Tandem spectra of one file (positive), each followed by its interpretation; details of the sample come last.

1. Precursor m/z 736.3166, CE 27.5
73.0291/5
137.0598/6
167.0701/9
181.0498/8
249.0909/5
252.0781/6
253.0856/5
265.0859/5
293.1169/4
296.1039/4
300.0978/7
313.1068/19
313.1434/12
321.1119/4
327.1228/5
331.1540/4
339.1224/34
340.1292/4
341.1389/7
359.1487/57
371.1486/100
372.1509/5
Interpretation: Formula candidates: C36H50NO15+ (93% of fragment height). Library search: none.

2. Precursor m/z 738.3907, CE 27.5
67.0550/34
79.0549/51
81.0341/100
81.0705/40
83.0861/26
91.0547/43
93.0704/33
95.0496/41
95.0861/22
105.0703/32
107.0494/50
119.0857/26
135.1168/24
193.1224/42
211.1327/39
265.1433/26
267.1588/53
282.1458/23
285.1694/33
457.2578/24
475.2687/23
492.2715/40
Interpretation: By mass alone: 135.1168 C10H15+, 119.0857 C9H11+, 107.0494 C7H7O+, 105.0703 C8H9+, 95.0861 C7H11+, 95.0496 C6H7O+, 93.0704 C7H9+, 91.0547 C7H7+, 83.0861 C6H11+, 81.0705 C6H9+, 81.0341 C5H5O+, 79.0549 C6H7+. Commonly read as 91.0547 (benzyl or tropylium), though other structures fit. Formula: undetermined. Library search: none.

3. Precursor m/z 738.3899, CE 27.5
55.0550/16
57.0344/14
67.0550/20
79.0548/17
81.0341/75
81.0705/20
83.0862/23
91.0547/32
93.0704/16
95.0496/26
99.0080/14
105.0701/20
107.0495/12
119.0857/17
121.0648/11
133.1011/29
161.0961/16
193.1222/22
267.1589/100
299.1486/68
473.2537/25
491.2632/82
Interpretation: Best ion formula, uncertain: C34H60NO16+.
Peak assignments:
m/z 299.1486 C15H23O6+
m/z 267.1589 C15H23O4+
m/z 193.1222 C12H17O2+
m/z 161.0961 C11H13O+
m/z 133.1011 C10H13+
m/z 121.0648 C8H9O+
m/z 119.0857 C9H11+
m/z 107.0495 C7H7O+
m/z 105.0701 C8H9+
m/z 99.0080 C4H3O3+
m/z 95.0496 C6H7O+
m/z 93.0704 C7H9+
m/z 91.0547 C7H7+
m/z 83.0862 C6H11+
m/z 81.0705 C6H9+
m/z 81.0341 C5H5O+
m/z 79.0548 C6H7+
m/z 67.0550 C5H7+
m/z 57.0344 C3H5O+
m/z 55.0550 C4H7+

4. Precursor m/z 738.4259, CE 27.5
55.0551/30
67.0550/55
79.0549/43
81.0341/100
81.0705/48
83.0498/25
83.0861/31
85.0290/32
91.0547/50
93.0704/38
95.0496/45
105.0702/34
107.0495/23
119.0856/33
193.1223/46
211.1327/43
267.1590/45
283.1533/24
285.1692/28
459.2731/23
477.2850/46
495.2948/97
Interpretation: Ion C35H64NO15+, likely [M+NH4]+ of C35H60O15; structure open.
Peak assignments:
m/z 285.1692 C15H25O5+
m/z 283.1533 C15H23O5+
m/z 267.1590 C15H23O4+
m/z 211.1327 C12H19O3+
m/z 193.1223 C12H17O2+
m/z 119.0856 C9H11+
m/z 107.0495 C7H7O+
m/z 105.0702 C8H9+
m/z 95.0496 C6H7O+
m/z 93.0704 C7H9+
m/z 91.0547 C7H7+
m/z 85.0290 C4H5O2+
m/z 83.0861 C6H11+
m/z 83.0498 C5H7O+
m/z 81.0705 C6H9+
m/z 81.0341 C5H5O+
m/z 79.0549 C6H7+
m/z 67.0550 C5H7+
m/z 55.0551 C4H7+

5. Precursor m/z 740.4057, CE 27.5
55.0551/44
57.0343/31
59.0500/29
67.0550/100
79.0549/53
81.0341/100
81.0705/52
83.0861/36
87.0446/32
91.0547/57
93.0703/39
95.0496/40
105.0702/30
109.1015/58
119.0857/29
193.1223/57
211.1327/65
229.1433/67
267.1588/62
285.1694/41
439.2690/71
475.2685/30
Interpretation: Formula candidates: C34H62NO16+ (88% of fragment height). Top candidate: [M+NH4]+ of C34H58O16. Assuming C34H62NO16+: main product ions: 439.2690 C24H39O7+, 285.1694 C15H25O5+, 267.1588 C15H23O4+, 229.1433 C12H21O4+, 211.1327 C12H19O3+, 193.1223 C12H17O2+, 119.0857 C9H11+, 109.1015 C8H13+, 105.0702 C8H9+, 95.0496 C6H7O+, 93.0703 C7H9+, 91.0547 C7H7+, 87.0446 C4H7O2+, 83.0861 C6H11+, 81.0705 C6H9+, 81.0341 C5H5O+, 79.0549 C6H7+, 67.0550 C5H7+, 59.0500 C3H7O+, 57.0343 C3H5O+, 55.0551 C4H7+. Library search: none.

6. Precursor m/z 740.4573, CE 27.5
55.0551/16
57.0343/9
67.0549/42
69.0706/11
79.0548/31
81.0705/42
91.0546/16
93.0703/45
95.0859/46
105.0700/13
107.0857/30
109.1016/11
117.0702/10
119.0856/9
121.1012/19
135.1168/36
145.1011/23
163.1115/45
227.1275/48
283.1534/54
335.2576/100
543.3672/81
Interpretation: Best ion formula, uncertain: C39H66NO12+.
Peak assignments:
m/z 543.3672 C33H51O6+
m/z 335.2576 C21H35O3+
m/z 283.1534 C15H23O5+
m/z 227.1275 C12H19O4+
m/z 163.1115 C11H15O+
m/z 145.1011 C11H13+
m/z 135.1168 C10H15+
m/z 121.1012 C9H13+
m/z 119.0856 C9H11+
m/z 117.0702 C9H9+
m/z 109.1016 C8H13+
m/z 107.0857 C8H11+
m/z 105.0700 C8H9+
m/z 95.0859 C7H11+
m/z 93.0703 C7H9+
m/z 91.0546 C7H7+
m/z 81.0705 C6H9+
m/z 79.0548 C6H7+
m/z 69.0706 C5H9+
m/z 67.0549 C5H7+
m/z 57.0343 C3H5O+
m/z 55.0551 C4H7+

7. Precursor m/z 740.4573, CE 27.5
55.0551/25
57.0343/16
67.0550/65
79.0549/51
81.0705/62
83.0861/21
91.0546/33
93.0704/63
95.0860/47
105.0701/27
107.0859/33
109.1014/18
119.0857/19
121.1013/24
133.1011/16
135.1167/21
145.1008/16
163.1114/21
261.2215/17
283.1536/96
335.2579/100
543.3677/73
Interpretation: Best ion formula, uncertain: C39H66NO12+.
Peak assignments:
m/z 543.3677 C33H51O6+
m/z 335.2579 C21H35O3+
m/z 283.1536 C15H23O5+
m/z 261.2215 C18H29O+
m/z 163.1114 C11H15O+
m/z 145.1008 C11H13+
m/z 135.1167 C10H15+
m/z 133.1011 C10H13+
m/z 121.1013 C9H13+
m/z 119.0857 C9H11+
m/z 109.1014 C8H13+
m/z 107.0859 C8H11+
m/z 105.0701 C8H9+
m/z 95.0860 C7H11+
m/z 93.0704 C7H9+
m/z 91.0546 C7H7+
m/z 83.0861 C6H11+
m/z 81.0705 C6H9+
m/z 79.0549 C6H7+
m/z 67.0550 C5H7+
m/z 57.0343 C3H5O+
m/z 55.0551 C4H7+

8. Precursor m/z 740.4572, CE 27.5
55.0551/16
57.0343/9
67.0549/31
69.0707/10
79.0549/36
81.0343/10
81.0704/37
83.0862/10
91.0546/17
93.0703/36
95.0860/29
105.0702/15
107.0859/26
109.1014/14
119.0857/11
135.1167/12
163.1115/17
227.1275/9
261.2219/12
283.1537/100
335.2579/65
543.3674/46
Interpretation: Best ion formula, uncertain: C39H66NO12+.
Peak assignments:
m/z 543.3674 C33H51O6+
m/z 335.2579 C21H35O3+
m/z 283.1537 C15H23O5+
m/z 261.2219 C18H29O+
m/z 227.1275 C12H19O4+
m/z 163.1115 C11H15O+
m/z 135.1167 C10H15+
m/z 119.0857 C9H11+
m/z 109.1014 C8H13+
m/z 107.0859 C8H11+
m/z 105.0702 C8H9+
m/z 95.0860 C7H11+
m/z 93.0703 C7H9+
m/z 91.0546 C7H7+
m/z 83.0862 C6H11+
m/z 81.0704 C6H9+
m/z 81.0343 C5H5O+
m/z 79.0549 C6H7+
m/z 69.0707 C5H9+
m/z 67.0549 C5H7+
m/z 57.0343 C3H5O+
m/z 55.0551 C4H7+

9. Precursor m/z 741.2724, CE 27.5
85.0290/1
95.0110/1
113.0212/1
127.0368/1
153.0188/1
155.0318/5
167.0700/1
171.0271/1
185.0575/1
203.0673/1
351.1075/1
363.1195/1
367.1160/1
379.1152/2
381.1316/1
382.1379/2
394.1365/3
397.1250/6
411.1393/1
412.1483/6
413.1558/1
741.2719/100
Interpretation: Ion C36H46NaO15+, likely [M+Na]+ of C36H46O15; structure open.
Peak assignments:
m/z 741.2719 C36H46NaO15+ (precursor)
m/z 412.1483 C21H25NaO7+•
m/z 397.1250 C20H22NaO7+
m/z 394.1365 C30H18O+•
m/z 382.1379 C20H23NaO6+•
m/z 381.1316 C20H22NaO6+
m/z 379.1152 C20H20NaO6+
m/z 367.1160 C19H20NaO6+
m/z 363.1195 C20H20NaO5+
m/z 351.1075 C17H19O8+
m/z 203.0673 C10H12NaO3+
m/z 185.0575 C10H10NaO2+
m/z 171.0271 C5H8NaO5+
m/z 167.0700 C9H11O3+
m/z 155.0318 C5H8NaO4+
m/z 153.0188 C7H5O4+
m/z 127.0368 C4H8NaO3+
m/z 113.0212 C3H6NaO3+
m/z 95.0110 C3H4NaO2+
m/z 85.0290 C4H5O2+

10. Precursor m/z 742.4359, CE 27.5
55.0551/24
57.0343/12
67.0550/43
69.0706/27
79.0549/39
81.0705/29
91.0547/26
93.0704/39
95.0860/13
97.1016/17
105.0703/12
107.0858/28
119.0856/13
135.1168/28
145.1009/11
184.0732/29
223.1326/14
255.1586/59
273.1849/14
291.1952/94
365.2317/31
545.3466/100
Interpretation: Ion C38H64NO13+, likely [M+NH4]+ of C38H60O13; structure open.
Peak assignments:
m/z 545.3466 C32H49O7+
m/z 365.2317 C21H33O5+
m/z 291.1952 C18H27O3+
m/z 273.1849 C18H25O2+
m/z 255.1586 C14H23O4+
m/z 223.1326 C13H19O3+
m/z 184.0732 C9H12O4+•
m/z 145.1009 C11H13+
m/z 135.1168 C10H15+
m/z 119.0856 C9H11+
m/z 107.0858 C8H11+
m/z 105.0703 C8H9+
m/z 97.1016 C7H13+
m/z 95.0860 C7H11+
m/z 93.0704 C7H9+
m/z 91.0547 C7H7+
m/z 81.0705 C6H9+
m/z 79.0549 C6H7+
m/z 69.0706 C5H9+
m/z 67.0550 C5H7+
m/z 57.0343 C3H5O+
m/z 55.0551 C4H7+

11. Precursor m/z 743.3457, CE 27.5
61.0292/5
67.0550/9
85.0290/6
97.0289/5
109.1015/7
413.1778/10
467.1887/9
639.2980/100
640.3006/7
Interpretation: By mass alone: 109.1015 C8H13+, 85.0290 C4H5O2+. Formula: undetermined. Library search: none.

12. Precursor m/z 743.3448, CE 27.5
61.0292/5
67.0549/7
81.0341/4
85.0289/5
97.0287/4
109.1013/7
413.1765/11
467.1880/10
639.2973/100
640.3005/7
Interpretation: By mass alone: 109.1013 C8H13+, 85.0289 C4H5O2+, 67.0549 C5H7+. Formula: undetermined. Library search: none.

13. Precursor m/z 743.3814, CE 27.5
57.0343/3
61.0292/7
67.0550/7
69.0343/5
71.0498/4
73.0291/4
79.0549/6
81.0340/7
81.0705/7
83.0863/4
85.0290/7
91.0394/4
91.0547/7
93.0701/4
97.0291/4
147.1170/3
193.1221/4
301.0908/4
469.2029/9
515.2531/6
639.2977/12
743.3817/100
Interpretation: By mass alone: 147.1170 C11H15+, 97.0291 C5H5O2+, 93.0701 C7H9+, 91.0547 C7H7+, 91.0394 C3H7O3+, 85.0290 C4H5O2+, 83.0863 C6H11+, 81.0705 C6H9+, 81.0340 C5H5O+, 79.0549 C6H7+, 73.0291 C3H5O2+, 71.0498 C4H7O+. Commonly read as 91.0547 (benzyl or tropylium), though other structures fit. Formula: undetermined. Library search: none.

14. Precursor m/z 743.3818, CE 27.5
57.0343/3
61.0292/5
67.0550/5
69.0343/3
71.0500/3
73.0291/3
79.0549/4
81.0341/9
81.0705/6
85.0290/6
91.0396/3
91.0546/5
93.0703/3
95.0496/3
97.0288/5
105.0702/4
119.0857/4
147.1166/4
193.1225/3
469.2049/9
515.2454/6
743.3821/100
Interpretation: By mass alone: 147.1166 C11H15+, 119.0857 C9H11+, 105.0702 C8H9+, 97.0288 C5H5O2+, 95.0496 C6H7O+, 93.0703 C7H9+, 91.0546 C7H7+, 91.0396 C3H7O3+, 85.0290 C4H5O2+, 81.0705 C6H9+, 81.0341 C5H5O+, 79.0549 C6H7+, 73.0291 C3H5O2+. Commonly read as 91.0546 (benzyl or tropylium), though other structures fit. Formula candidates: C35H60NaO15+ (81% of fragment height). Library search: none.

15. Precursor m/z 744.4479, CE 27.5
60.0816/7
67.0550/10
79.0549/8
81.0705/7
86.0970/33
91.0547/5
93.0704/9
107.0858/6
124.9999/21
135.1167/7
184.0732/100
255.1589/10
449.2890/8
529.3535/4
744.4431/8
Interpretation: By mass alone: 135.1167 C10H15+, 107.0858 C8H11+, 93.0704 C7H9+, 91.0547 C7H7+, 86.0970 C5H12N+, 81.0705 C6H9+, 79.0549 C6H7+. Formula: undetermined. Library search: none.

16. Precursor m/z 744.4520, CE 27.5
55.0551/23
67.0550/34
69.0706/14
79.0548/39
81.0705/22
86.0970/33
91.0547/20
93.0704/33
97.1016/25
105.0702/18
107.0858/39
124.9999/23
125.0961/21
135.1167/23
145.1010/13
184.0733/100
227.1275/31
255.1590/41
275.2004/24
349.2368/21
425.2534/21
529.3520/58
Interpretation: By mass alone: 145.1010 C11H13+, 135.1167 C10H15+, 125.0961 C8H13O+, 107.0858 C8H11+, 105.0702 C8H9+, 97.1016 C7H13+, 93.0704 C7H9+, 91.0547 C7H7+, 86.0970 C5H12N+, 81.0705 C6H9+, 79.0548 C6H7+. Commonly read as 91.0547 (benzyl or tropylium), though other structures fit. Formula: undetermined. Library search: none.

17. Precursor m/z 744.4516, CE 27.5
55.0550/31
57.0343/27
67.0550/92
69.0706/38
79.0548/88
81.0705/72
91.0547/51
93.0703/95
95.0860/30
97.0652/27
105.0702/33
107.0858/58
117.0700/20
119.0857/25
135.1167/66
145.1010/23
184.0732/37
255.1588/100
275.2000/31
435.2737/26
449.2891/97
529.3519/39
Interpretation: By mass alone: 145.1010 C11H13+, 135.1167 C10H15+, 119.0857 C9H11+, 117.0700 C9H9+, 107.0858 C8H11+, 105.0702 C8H9+, 97.0652 C6H9O+, 95.0860 C7H11+, 93.0703 C7H9+, 91.0547 C7H7+, 81.0705 C6H9+, 79.0548 C6H7+, 69.0706 C5H9+, 67.0550 C5H7+. Commonly read as 91.0547 (benzyl or tropylium), though other structures fit. Formula candidates: C38H66NO13+ (88% of fragment height). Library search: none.

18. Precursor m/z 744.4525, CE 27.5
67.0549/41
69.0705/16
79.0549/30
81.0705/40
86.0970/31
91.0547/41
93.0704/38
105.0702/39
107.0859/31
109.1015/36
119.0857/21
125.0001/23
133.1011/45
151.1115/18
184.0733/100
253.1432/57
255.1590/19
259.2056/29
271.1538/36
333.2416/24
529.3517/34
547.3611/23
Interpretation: By mass alone: 133.1011 C10H13+, 119.0857 C9H11+, 109.1015 C8H13+, 107.0859 C8H11+, 105.0702 C8H9+, 93.0704 C7H9+, 91.0547 C7H7+, 86.0970 C5H12N+, 81.0705 C6H9+, 79.0549 C6H7+, 69.0705 C5H9+, 67.0549 C5H7+. Commonly read as 91.0547 (benzyl or tropylium), though other structures fit. Formula: undetermined. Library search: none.

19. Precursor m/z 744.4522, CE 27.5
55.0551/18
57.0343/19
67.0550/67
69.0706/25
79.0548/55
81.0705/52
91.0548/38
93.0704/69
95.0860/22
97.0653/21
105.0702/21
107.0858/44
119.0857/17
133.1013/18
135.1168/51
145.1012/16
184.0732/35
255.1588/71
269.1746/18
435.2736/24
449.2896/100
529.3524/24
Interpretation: Formula candidates: C38H66NO13+ (82% of fragment height). Assuming C38H66NO13+: assigned ions: 449.2896 C26H41O6+, 435.2736 C25H39O6+, 269.1746 C15H25O4+, 255.1588 C14H23O4+, 145.1012 C11H13+, 135.1168 C10H15+, 133.1013 C10H13+, 119.0857 C9H11+, 107.0858 C8H11+, 105.0702 C8H9+, 97.0653 C6H9O+, 95.0860 C7H11+, 93.0704 C7H9+, 91.0548 C7H7+, 81.0705 C6H9+, 79.0548 C6H7+, 69.0706 C5H9+, 67.0550 C5H7+, 57.0343 C3H5O+, 55.0551 C4H7+. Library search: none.

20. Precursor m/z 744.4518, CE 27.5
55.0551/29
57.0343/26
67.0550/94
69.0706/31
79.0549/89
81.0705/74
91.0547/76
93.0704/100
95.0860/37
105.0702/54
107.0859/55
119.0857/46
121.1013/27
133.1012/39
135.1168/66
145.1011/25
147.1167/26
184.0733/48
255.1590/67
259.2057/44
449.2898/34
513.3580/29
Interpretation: By mass alone: 147.1167 C11H15+, 145.1011 C11H13+, 135.1168 C10H15+, 133.1012 C10H13+, 121.1013 C9H13+, 119.0857 C9H11+, 107.0859 C8H11+, 105.0702 C8H9+, 95.0860 C7H11+, 93.0704 C7H9+, 91.0547 C7H7+, 81.0705 C6H9+, 79.0549 C6H7+, 69.0706 C5H9+. Commonly read as 91.0547 (benzyl or tropylium), though other structures fit. Formula: undetermined. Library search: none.

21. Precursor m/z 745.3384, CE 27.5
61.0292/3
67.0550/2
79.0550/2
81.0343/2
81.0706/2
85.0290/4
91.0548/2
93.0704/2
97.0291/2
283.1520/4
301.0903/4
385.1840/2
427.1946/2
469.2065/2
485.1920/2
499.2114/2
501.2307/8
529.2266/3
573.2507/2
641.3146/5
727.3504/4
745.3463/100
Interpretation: By mass alone: 97.0291 C5H5O2+, 93.0704 C7H9+, 91.0548 C7H7+, 85.0290 C4H5O2+, 81.0706 C6H9+, 79.0550 C6H7+. Commonly read as 91.0548 (benzyl or tropylium), though other structures fit. Formula: undetermined. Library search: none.

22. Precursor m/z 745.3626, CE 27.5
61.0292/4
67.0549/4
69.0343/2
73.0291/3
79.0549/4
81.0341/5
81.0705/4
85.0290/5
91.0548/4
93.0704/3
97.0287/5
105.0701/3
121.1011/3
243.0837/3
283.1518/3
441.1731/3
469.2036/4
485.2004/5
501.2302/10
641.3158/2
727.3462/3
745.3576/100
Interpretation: By mass alone: 121.1011 C9H13+, 105.0701 C8H9+, 97.0287 C5H5O2+, 93.0704 C7H9+, 91.0548 C7H7+, 85.0290 C4H5O2+, 81.0705 C6H9+, 81.0341 C5H5O+, 79.0549 C6H7+, 73.0291 C3H5O2+, 67.0549 C5H7+. Commonly read as 91.0548 (benzyl or tropylium), though other structures fit. Formula: undetermined. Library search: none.

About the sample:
Study organism: Stachyurus yunnanensis
Instrument: Q Exactive
Study: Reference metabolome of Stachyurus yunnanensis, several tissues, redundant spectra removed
